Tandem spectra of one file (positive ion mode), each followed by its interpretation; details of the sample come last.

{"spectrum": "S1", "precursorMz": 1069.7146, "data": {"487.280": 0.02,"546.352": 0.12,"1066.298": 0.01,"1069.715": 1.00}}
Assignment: The ion is C52H108N2NaO14P2+. Another ion of the same compound would help confirm this. Observed at 2.4 min.

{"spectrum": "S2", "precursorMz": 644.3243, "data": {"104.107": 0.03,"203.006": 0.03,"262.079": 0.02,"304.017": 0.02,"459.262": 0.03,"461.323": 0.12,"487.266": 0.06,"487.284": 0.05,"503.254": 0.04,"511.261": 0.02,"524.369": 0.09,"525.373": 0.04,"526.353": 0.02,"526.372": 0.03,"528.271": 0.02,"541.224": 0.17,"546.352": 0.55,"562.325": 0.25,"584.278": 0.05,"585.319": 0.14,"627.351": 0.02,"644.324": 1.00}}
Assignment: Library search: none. No formula scored well. Mass differences fit H3PO4 to 546.352. Fragments with one fitting formula: 104.107 C5H14NO+. Observed at 2.5 min.

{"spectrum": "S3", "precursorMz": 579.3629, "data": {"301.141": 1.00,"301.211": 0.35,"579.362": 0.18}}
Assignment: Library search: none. Ranked ion formulas (unconfirmed): C31H51N2O8+ (score 0.09, explains 100%). Observed at 2.2 min.

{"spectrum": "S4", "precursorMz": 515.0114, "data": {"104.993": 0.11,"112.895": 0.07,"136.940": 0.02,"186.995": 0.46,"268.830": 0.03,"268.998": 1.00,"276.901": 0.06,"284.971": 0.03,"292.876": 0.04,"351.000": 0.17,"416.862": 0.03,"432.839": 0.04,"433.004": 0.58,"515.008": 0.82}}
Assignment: Likely inorganic or metal-containing ion. Observed at 0.4 min.

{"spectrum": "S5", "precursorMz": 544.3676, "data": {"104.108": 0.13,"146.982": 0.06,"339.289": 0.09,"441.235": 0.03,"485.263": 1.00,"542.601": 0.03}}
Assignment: Tentative composition C25H54NO11+. This spectrum alone may not be enough to confirm it. Observed at 1.8 min.

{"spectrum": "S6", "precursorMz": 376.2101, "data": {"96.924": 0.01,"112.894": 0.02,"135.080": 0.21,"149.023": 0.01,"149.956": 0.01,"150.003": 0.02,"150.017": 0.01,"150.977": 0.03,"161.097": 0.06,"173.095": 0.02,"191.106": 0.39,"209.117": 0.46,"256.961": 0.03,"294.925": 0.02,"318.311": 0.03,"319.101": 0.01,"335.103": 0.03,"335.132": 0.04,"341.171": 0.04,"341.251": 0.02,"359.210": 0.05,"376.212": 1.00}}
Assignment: The ion is C21H30NO5+. A better scan would help confirm this. Observed at 0.5 min.
Ranked candidates for C21H26O5 [M+NH4]+: Bisphenol A (2,3-dihydroxypropyl) glycidyl ether, CC(C)(c1ccc(OCC(O)CO)cc1)c1ccc(OCC2CO2)cc1 (0.30); COC(O)COc1ccc(C(C)(C)c2ccc(OCC3CO3)cc2)cc1 (0.07); other (0.63)
Assigned peaks: 376.212: precursor; 359.210: C21H29NO4+•; 209.117: C12H17O3+; 191.106: C12H15O2+; 161.097: C11H13O+; 135.080: C9H11O+

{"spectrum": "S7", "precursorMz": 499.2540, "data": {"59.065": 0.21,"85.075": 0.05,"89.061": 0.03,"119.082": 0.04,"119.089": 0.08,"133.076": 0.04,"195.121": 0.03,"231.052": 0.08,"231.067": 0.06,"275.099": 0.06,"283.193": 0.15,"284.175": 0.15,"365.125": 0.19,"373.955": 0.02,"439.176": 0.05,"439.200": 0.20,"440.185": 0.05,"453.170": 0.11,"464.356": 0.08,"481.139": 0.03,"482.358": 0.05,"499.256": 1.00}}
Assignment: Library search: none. No formula scored well. Fragments with one fitting formula: 89.061 C4H9O2+, 85.075 C4H9N2+. Observed at 0.6 min.

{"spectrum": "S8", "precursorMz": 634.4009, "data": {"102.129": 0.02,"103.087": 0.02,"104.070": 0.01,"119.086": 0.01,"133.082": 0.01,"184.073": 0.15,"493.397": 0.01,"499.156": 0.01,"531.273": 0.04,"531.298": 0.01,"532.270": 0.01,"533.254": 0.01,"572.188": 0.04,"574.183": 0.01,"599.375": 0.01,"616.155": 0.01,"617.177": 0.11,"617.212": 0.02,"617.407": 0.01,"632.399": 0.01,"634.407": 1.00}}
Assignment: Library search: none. No formula scored well. Fragments with one fitting formula: 119.086 C9H11+, 103.087 C4H11N2O+, 102.129 C6H16N+. Observed at 2.7 min.

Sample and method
Source: Mus musculus
Study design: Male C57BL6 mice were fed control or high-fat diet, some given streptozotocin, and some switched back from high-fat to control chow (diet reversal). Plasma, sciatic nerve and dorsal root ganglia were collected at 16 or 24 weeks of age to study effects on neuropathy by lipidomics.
Treatment: high-fat diet plus streptozotocin
Strain: C57BL/6
Material: plasma
Time: 16 weeks of age
Dataset: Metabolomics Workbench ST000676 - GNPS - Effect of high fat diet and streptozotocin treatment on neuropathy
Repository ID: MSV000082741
